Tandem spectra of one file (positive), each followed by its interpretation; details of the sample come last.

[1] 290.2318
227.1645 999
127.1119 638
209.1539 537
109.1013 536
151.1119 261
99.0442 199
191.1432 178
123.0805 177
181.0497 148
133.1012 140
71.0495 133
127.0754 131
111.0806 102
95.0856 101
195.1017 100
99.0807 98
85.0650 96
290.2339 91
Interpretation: Likely formula C15H28O4 ([M+NH4]+, ion C15H32NO4+). (p = 0.85). Elutes at 2.5 min.
Annotated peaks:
290.2339 C15H32NO4+ precursor
227.1645 C13H23O3+ loss of C2H9NO
209.1539 C13H21O2+ loss of C2H11NO2
191.1432 C13H19O+ loss of C2H13NO3
151.1119 C10H15O+ loss of C5H17NO3
127.1119 C8H15O+ loss of C7H17NO3
127.0754 C7H11O2+ loss of C8H21NO2
111.0806 C7H11O+ loss of C8H21NO3
109.1013 C8H13+ loss of C7H19NO4
99.0807 C6H11O+ loss of C9H21NO3
99.0442 C5H7O2+ loss of C10H25NO2
95.0856 C7H11+ loss of C8H21NO4
85.0650 C5H9O+
71.0495 C4H7O+

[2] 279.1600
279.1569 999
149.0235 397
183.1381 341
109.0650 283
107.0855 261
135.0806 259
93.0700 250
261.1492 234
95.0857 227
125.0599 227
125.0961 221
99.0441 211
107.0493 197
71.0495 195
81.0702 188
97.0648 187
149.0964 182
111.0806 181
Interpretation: Precursor loses H2O to 261.1492. Formula candidates: C16H23O4+ (100% of fragment height). Under C16H23O4+: fragment formulas: 261.1492 C16H21O3+, 183.1381 C11H19O2+, 149.0235 C8H5O3+, 125.0599 C7H9O2+, 111.0806 C7H11O+, 109.0650 C7H9O+, 107.0855 C8H11+, 107.0493 C7H7O+, 99.0441 C5H7O2+, 97.0648 C6H9O+, 95.0857 C7H11+, 93.0700 C7H9+, 81.0702 C6H9+, 71.0495 C4H7O+. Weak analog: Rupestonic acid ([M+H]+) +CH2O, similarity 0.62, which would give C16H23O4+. Elutes at 2.7 min.

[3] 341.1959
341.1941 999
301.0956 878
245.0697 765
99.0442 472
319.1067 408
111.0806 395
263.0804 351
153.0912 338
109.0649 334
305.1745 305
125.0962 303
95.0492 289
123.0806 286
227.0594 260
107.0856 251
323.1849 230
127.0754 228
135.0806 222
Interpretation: Best ion formula, uncertain: C18H29O6+. A better scan would help confirm this. (p = 0.86). Elutes at 2.6 min.
Annotated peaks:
341.1941 C18H29O6+ precursor
323.1849 C18H27O5+ loss of H2O
305.1745 C18H25O4+ loss of 2 H2O
153.0912 C9H13O2+ loss of C9H16O4
127.0754 C7H11O2+
111.0806 C7H11O+
109.0649 C7H9O+
107.0856 C8H11+
99.0442 C5H7O2+
95.0492 C6H7O+

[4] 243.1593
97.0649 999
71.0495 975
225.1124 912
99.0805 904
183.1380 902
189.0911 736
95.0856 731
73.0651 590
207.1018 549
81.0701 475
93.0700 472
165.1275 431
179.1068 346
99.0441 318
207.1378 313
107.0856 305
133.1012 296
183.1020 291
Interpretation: Likely formula C13H22O4 ([M+H]+, ion C13H23O4+). (p = 0.87). Elutes at 2.7 min.
Annotated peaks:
207.1378 C13H19O2+ loss of 2 H2O
183.1380 C11H19O2+ loss of C2H4O2
183.1020 C10H15O3+ loss of C3H8O
179.1068 C11H15O2+ loss of C2H8O2
165.1275 C11H17O+ loss of C2H6O3
107.0856 C8H11+ loss of C5H12O4
99.0805 C6H11O+ loss of C7H12O3
99.0441 C5H7O2+ loss of C8H16O2
97.0649 C6H9O+ loss of C7H14O3
95.0856 C7H11+ loss of C6H12O4
93.0700 C7H9+ loss of C6H14O4
81.0701 C6H9+ loss of C7H14O4
73.0651 C4H9O+ loss of C9H14O3
71.0495 C4H7O+ loss of C9H16O3

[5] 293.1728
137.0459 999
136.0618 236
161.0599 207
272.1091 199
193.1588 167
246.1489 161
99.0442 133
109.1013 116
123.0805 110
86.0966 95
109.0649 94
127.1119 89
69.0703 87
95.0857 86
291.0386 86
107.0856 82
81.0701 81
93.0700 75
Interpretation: Best ion formula, uncertain: C17H25O4+. A better scan would help confirm this. Elutes at 2.6 min.

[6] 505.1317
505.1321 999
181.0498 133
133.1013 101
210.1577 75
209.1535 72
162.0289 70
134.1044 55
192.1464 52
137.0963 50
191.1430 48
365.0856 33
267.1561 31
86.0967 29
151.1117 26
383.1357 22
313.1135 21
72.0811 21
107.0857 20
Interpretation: Fragments with one fitting formula: 107.0857 C8H11+, 86.0967 C5H12N+, 72.0811 C4H10N+. Elutes at 2.5 min.

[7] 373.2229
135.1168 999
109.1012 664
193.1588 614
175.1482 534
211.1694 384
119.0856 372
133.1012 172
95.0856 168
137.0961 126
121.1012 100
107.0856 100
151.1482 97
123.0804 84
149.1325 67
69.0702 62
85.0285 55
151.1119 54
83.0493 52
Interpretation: Likely formula C19H32O7 ([M+H]+, ion C19H33O7+). (p = 0.98). Elutes at 2.5 min.
Chance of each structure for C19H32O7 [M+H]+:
CC1=CC(=O)CC(C)(C)C1CCC(C)OC1OC(CO)C(O)C(O)C1O 0.12
none of these 0.88
Annotated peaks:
211.1694 C13H23O2+ loss of C6H10O5
193.1588 C13H21O+ loss of C6H12O6
175.1482 C13H19+ loss of C6H14O7
151.1482 C11H19+
151.1119 C10H15O+
149.1325 C11H17+
137.0961 C9H13O+
135.1168 C10H15+
119.0856 C9H11+
109.1012 C8H13+
107.0856 C8H11+
95.0856 C7H11+
85.0285 C4H5O2+
83.0493 C5H7O+
69.0702 C5H9+

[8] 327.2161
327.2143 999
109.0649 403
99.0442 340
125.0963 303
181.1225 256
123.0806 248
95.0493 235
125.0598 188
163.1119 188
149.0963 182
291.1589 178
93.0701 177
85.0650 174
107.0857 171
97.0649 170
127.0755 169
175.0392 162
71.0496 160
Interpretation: Best ion formula, uncertain: C18H31O5+. A better scan would help confirm this. (p = 0.65). Elutes at 2.4 min.
Annotated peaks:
327.2143 C18H31O5+ precursor
181.1225 C11H17O2+ loss of C7H14O3
163.1119 C11H15O+ loss of C7H16O4
127.0755 C7H11O2+
125.0598 C7H9O2+
109.0649 C7H9O+
107.0857 C8H11+
99.0442 C5H7O2+
97.0649 C6H9O+
95.0493 C6H7O+
93.0701 C7H9+
85.0650 C5H9O+
71.0496 C4H7O+

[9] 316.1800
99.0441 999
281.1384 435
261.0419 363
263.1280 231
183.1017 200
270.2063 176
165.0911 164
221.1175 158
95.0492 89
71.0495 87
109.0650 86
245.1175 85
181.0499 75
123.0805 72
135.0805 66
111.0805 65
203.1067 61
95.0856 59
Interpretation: Fragments with one fitting formula: 95.0856 C7H11+. Elutes at 2.6 min.

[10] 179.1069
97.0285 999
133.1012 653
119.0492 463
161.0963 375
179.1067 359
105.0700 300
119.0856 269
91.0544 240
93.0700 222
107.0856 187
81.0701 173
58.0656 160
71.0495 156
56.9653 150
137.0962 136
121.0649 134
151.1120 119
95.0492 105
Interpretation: Likely formula C11H14O2 ([M+H]+, ion C11H15O2+). (p = 0.81). Elutes at 2.4 min.
Annotated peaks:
179.1067 C11H15O2+ precursor
161.0963 C11H13O+ loss of H2O
151.1120 C10H15O+ loss of CO
137.0962 C9H13O+ loss of C2H2O
121.0649 C8H9O+ loss of C3H6O
119.0856 C9H11+ loss of C2H4O2
119.0492 C8H7O+ loss of C3H8O
107.0856 C8H11+ loss of C3H4O2
105.0700 C8H9+ loss of C3H6O2
97.0285 C5H5O2+ loss of C6H10
95.0492 C6H7O+ loss of C5H8O
93.0700 C7H9+ loss of C4H6O2
91.0544 C7H7+ loss of C4H8O2
81.0701 C6H9+ loss of C5H6O2
71.0495 C4H7O+ loss of C7H8O

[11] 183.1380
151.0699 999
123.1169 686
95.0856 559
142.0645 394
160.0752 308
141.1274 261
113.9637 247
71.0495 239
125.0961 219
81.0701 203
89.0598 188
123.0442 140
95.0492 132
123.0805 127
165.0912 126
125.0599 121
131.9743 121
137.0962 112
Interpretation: Likely formula C11H18O2 ([M+H]+, ion C11H19O2+). (p = 0.82). Elutes at 2.5 min.
Annotated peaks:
141.1274 C9H17O+ loss of C2H2O
137.0962 C9H13O+ loss of C2H6O
125.0599 C7H9O2+ loss of C4H10
123.1169 C9H15+ loss of C2H4O2
95.0856 C7H11+ loss of C4H8O2
95.0492 C6H7O+ loss of C5H12O
81.0701 C6H9+ loss of C5H10O2
71.0495 C4H7O+ loss of C7H12O

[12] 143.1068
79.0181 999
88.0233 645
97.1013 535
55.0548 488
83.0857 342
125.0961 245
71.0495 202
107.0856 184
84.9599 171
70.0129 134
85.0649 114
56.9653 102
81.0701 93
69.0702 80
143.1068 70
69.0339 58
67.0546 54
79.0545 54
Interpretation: The ion is C8H15O2+. May be an in-source fragment. (p = 1.00). Elutes at 2.4 min.
Annotated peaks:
143.1068 C8H15O2+ precursor
107.0856 C8H11+ loss of 2 H2O
97.1013 C7H13+ loss of CH2O2
85.0649 C5H9O+ loss of C3H6O
83.0857 C6H11+ loss of C2H4O2
81.0701 C6H9+ loss of C2H6O2
79.0545 C6H7+ loss of C2H8O2
71.0495 C4H7O+ loss of C4H8O
69.0702 C5H9+ loss of C3H6O2
69.0339 C4H5O+ loss of C4H10O
67.0546 C5H7+ loss of C3H8O2
55.0548 C4H7+ loss of C4H8O2

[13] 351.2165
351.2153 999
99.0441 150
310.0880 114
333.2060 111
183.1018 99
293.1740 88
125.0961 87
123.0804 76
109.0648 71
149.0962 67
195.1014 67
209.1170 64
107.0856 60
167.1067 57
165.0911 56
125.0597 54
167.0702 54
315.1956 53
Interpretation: The ion is C20H31O5+. A better scan would help confirm this. (p = 0.98). Elutes at 2.7 min.
Annotated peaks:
351.2153 C20H31O5+ precursor
333.2060 C20H29O4+ loss of H2O
315.1956 C20H27O3+ loss of 2 H2O
293.1740 C17H25O4+ loss of C3H6O
209.1170 C12H17O3+ loss of C8H14O2
195.1014 C11H15O3+ loss of C9H16O2
183.1018 C10H15O3+ loss of C10H16O2
167.1067 C10H15O2+ loss of C10H16O3
167.0702 C9H11O3+ loss of C11H20O2
165.0911 C10H13O2+ loss of C10H18O3
125.0597 C7H9O2+
109.0648 C7H9O+
107.0856 C8H11+
99.0441 C5H7O2+

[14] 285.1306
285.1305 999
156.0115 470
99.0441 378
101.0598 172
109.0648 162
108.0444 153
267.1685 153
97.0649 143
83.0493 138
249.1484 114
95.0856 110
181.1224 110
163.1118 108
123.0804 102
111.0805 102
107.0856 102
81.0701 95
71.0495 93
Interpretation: Best ion formula, uncertain: C12H22NaO6+. Another ion of the same compound would help confirm this. (p = 0.82). Elutes at 2.5 min.
Annotated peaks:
285.1305 C12H22NaO6+ precursor
181.1224 C11H17O2+ loss of CH5NaO4
163.1118 C11H15O+ loss of CH7NaO5
111.0805 C7H11O+ loss of C5H11NaO5
109.0648 C7H9O+ loss of C5H13NaO5
107.0856 C8H11+ loss of C4H11NaO6
101.0598 C5H9O2+ loss of C7H13NaO4
99.0441 C5H7O2+ loss of C7H15NaO4
97.0649 C6H9O+ loss of C6H13NaO5
95.0856 C7H11+ loss of C5H11NaO6
83.0493 C5H7O+
81.0701 C6H9+
71.0495 C4H7O+

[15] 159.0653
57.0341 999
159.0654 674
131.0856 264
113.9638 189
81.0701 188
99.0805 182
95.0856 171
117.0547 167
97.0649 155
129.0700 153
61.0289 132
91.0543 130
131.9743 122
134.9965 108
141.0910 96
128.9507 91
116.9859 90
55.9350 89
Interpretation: Likely formula C7H10O4 ([M+H]+, ion C7H11O4+). (p = 0.76). Elutes at 2.5 min.
Chance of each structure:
Glyceryl diacetate, CC(=O)OCC(CO)OC(C)=O as [M+H-H2O]+ 0.10
(3-acetyloxy-2-hydroxypropyl) acetate, CC(=O)OCC(O)COC(C)=O as [M+H-H2O]+ 0.07
[(E)-3-acetyloxyprop-2-enyl] acetate, CC(=O)OC=CCOC(C)=O as [M+H]+ 0.03
2-acetyloxyprop-1-enyl acetate, CC(=O)OC=C(C)OC(C)=O as [M+H]+ 0.03
none of these 0.77
Annotated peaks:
159.0654 C7H11O4+ precursor
117.0547 C5H9O3+ loss of C2H2O
97.0649 C6H9O+ loss of CH2O3
81.0701 C6H9+ loss of CH2O4
61.0289 C2H5O2+ loss of C5H6O2
57.0341 C3H5O+ loss of C4H6O3

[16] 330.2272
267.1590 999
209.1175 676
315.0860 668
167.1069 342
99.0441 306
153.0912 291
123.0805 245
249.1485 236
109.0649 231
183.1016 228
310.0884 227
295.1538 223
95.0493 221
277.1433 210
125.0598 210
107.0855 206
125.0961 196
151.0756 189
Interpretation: Best ion formula, uncertain: C17H32NO5+. A better scan would help confirm this. (p = 0.84). Elutes at 2.6 min.
Chance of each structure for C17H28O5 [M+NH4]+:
Arteether, CCOC1OC2OC3(C)CCC4C(C)CCC(C1C)C24OO3 0.15
C=CC(C)(O)CCC=C(CCC(O)C(=C)CO)COC(C)=O 0.03
CC(=O)OCC(C)C1CCC(C)C2CCC3(C)OCC21OO3 0.03
none of these 0.79
Annotated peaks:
267.1590 C15H23O4+ loss of C2H9NO
249.1485 C15H21O3+ loss of C2H11NO2
183.1016 C10H15O3+ loss of C7H17NO2
167.1069 C10H15O2+ loss of C7H17NO3
153.0912 C9H13O2+ loss of C8H19NO3
151.0756 C9H11O2+ loss of C8H21NO3
125.0598 C7H9O2+
109.0649 C7H9O+
107.0855 C8H11+
99.0441 C5H7O2+
95.0493 C6H7O+

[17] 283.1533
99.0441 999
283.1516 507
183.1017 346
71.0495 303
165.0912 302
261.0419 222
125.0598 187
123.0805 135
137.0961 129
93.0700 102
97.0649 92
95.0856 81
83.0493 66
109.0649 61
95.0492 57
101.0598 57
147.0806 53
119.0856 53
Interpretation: Precursor loses C6H10O4 to 137.0961. Formula candidates: C15H23O5+ (94% of fragment height). Under C15H23O5+: main product ions: 183.1017 C10H15O3+, 165.0912 C10H13O2+, 147.0806 C10H11O+, 137.0961 C9H13O+, 125.0598 C7H9O2+, 119.0856 C9H11+, 109.0649 C7H9O+, 101.0598 C5H9O2+, 99.0441 C5H7O2+, 97.0649 C6H9O+, 95.0856 C7H11+, 95.0492 C6H7O+, 93.0700 C7H9+, 83.0493 C5H7O+, 71.0495 C4H7O+. Elutes at 2.8 min.

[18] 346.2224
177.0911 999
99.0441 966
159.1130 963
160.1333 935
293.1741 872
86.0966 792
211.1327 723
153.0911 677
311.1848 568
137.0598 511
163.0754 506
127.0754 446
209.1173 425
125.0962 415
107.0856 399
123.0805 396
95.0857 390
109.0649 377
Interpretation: Best ion formula, uncertain: C17H32NO6+. A better scan would help confirm this. (p = 0.79). Elutes at 2.7 min.
Annotated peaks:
311.1848 C17H27O5+ loss of H2O + NH3
293.1741 C17H25O4+ loss of 2 H2O + NH3
211.1327 C12H19O3+ loss of C5H13NO3
177.0911 C11H13O2+ loss of C6H19NO4
163.0754 C10H11O2+ loss of C7H21NO4
160.1333 C8H18NO2+ loss of C9H14O4
153.0911 C9H13O2+ loss of C8H19NO4
137.0598 C8H9O2+
127.0754 C7H11O2+
109.0649 C7H9O+
107.0856 C8H11+
99.0441 C5H7O2+
95.0857 C7H11+

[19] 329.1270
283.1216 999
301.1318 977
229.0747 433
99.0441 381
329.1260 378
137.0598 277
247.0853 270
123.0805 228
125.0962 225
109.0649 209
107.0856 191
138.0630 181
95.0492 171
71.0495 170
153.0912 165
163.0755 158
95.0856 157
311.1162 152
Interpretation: Precursor loses H2O to 311.1162, CO to 301.1318, CH2O2 to 283.1216. Fragments with one fitting formula: 107.0856 C8H11+, 95.0856 C7H11+. Formula candidates: C21H17N2O2+ (96% of fragment height); C13H21N4O4S+ (100% of fragment height). Elutes at 2.6 min.

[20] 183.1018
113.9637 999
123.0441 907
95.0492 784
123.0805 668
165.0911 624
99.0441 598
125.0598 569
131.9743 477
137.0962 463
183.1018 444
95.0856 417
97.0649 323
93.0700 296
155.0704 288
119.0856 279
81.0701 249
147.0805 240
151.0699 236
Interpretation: Likely formula C10H14O3 ([M+H]+, ion C10H15O3+). (p = 0.78). Elutes at 2.4 min.
Annotated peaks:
183.1018 C10H15O3+ precursor
165.0911 C10H13O2+ loss of H2O
155.0704 C8H11O3+ loss of C2H4
147.0805 C10H11O+ loss of 2 H2O
137.0962 C9H13O+ loss of CH2O2
125.0598 C7H9O2+ loss of C3H6O
123.0441 C7H7O2+ loss of C3H8O
119.0856 C9H11+ loss of CH2O2 + H2O
99.0441 C5H7O2+ loss of C5H8O
97.0649 C6H9O+ loss of C4H6O2
95.0856 C7H11+ loss of C3H4O3
95.0492 C6H7O+ loss of C4H8O2
93.0700 C7H9+ loss of C3H6O3
81.0701 C6H9+ loss of C4H6O3

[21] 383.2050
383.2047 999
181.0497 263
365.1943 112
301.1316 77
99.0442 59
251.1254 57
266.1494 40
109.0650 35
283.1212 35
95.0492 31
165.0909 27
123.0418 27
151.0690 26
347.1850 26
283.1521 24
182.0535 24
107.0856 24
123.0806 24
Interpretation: Likely formula C18H32O7 ([M+Na]+, ion C18H32NaO7+). A better scan would help confirm this. (p = 0.75). Elutes at 2.5 min.
Annotated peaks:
383.2047 C18H32NaO7+ precursor
365.1943 C18H30NaO6+ loss of H2O
251.1254 C12H20NaO4+ loss of C6H12O3
181.0497 C9H9O4+
165.0909 C10H13O2+
123.0418 C5H8NaO2+
109.0650 C7H9O+
107.0856 C8H11+
99.0442 C5H7O2+
95.0492 C6H7O+

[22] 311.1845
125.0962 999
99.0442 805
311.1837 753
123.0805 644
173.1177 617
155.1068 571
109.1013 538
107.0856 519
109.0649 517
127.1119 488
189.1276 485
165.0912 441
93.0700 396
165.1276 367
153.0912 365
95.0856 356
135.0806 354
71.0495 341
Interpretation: Best ion formula, uncertain: C17H27O5+. (p = 0.87). Elutes at 2.4 min.
Annotated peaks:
311.1837 C17H27O5+ precursor
189.1276 C13H17O+ loss of C4H10O4
173.1177 C9H17O3+ loss of C8H10O2
165.1276 C11H17O+ loss of C6H10O4
165.0912 C10H13O2+ loss of C7H14O3
155.1068 C9H15O2+ loss of C8H12O3
153.0912 C9H13O2+ loss of C8H14O3
127.1119 C8H15O+ loss of C9H12O4
109.1013 C8H13+
109.0649 C7H9O+
107.0856 C8H11+
99.0442 C5H7O2+
95.0856 C7H11+
93.0700 C7H9+
71.0495 C4H7O+

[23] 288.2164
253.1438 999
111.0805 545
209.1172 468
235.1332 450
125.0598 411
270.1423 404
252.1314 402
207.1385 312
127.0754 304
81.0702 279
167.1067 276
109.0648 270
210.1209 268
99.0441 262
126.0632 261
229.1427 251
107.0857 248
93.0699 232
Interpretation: Best ion formula, uncertain: C15H30NO4+. A better scan would help confirm this. (p = 0.75). Elutes at 2.7 min.
Annotated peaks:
229.1427 C12H21O4+ loss of C3H9N
207.1385 C13H19O2+ loss of C2H11NO2
127.0754 C7H11O2+ loss of C8H19NO2
125.0598 C7H9O2+ loss of C8H21NO2
111.0805 C7H11O+ loss of C8H19NO3
109.0648 C7H9O+ loss of C8H21NO3
107.0857 C8H11+ loss of C7H19NO4
99.0441 C5H7O2+ loss of C10H23NO2
93.0699 C7H9+ loss of C8H21NO4
81.0702 C6H9+

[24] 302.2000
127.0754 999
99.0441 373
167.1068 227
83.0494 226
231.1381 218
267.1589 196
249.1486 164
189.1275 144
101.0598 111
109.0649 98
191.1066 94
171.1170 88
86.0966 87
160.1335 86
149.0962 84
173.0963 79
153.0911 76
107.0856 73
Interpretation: Fragments with one fitting formula: 107.0856 C8H11+, 86.0966 C5H12N+. Elutes at 2.4 min.

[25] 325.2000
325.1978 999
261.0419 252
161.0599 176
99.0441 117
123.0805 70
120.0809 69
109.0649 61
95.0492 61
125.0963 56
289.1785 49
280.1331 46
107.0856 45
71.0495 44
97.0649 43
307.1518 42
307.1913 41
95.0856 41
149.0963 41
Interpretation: Precursor loses H2O to 307.1913, 2 H2O to 289.1785. Fragments with one fitting formula: 120.0809 C8H10N+, 107.0856 C8H11+, 95.0856 C7H11+. Elutes at 2.7 min.

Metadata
Source: Homo sapiens
Mass spectrometer: Q Exactive
Clinical group: healthy
Extract: ethanol-water (9:1)
Material: vagina
Method: C18 positive ESI, Q Exactive
Dataset: Amerindians UrbanizationGradient
Repository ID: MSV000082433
